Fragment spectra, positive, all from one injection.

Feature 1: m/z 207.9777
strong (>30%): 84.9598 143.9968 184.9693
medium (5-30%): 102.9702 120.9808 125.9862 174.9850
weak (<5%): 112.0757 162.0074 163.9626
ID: Likely inorganic or metal-containing ion. Observed at 4.9 min.

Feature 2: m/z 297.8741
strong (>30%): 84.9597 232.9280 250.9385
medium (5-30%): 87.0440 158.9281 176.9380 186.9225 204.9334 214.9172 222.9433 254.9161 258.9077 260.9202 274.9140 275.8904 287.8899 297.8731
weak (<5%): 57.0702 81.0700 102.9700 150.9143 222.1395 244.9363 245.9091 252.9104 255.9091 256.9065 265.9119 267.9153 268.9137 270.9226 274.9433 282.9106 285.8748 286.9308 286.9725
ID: Likely inorganic or metal-containing ion. Observed at 1.8 min.

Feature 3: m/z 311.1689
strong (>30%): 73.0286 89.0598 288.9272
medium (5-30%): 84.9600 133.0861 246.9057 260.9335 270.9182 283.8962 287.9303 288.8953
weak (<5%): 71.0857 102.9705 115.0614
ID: Low-mass fragments fit 133.0861 C6H13O3+, 89.0598 C4H9O2+, 73.0286 C3H5O2+. No formula scored well. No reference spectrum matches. Observed at 5.5 min.

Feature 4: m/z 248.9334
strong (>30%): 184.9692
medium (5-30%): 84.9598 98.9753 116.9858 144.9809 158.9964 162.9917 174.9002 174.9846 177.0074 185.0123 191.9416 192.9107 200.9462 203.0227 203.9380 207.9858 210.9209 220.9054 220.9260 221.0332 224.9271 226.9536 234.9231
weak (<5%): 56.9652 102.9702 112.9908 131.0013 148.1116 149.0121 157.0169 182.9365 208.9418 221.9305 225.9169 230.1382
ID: Likely inorganic or metal-containing ion. Observed at 3.7 min.

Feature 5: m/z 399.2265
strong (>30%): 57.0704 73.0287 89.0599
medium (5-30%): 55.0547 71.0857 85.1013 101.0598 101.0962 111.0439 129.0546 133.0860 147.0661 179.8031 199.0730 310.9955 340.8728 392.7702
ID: Low-mass fragments fit 133.0860 C6H13O3+, 129.0546 C6H9O3+, 101.0962 C6H13O+, 101.0598 C5H9O2+, 89.0599 C4H9O2+, 85.1013 C6H13+, 73.0287 C3H5O2+, 71.0857 C5H11+, 57.0704 C4H9+, 55.0547 C4H7+. No formula scored well. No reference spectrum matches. Observed at 6.4 min.

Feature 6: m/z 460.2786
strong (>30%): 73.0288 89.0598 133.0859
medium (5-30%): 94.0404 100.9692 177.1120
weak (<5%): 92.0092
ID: Low-mass fragments fit 133.0859 C6H13O3+, 89.0598 C4H9O2+, 73.0288 C3H5O2+. No formula scored well. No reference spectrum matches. Observed at 5.3 min.

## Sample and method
Acquired on: Q Exactive
Study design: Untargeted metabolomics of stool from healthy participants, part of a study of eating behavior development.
Run type: blank
Method: C18 RP-UHPLC, Q Exactive, positive mode
Dataset: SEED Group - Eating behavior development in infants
Keywords: Metabolomics
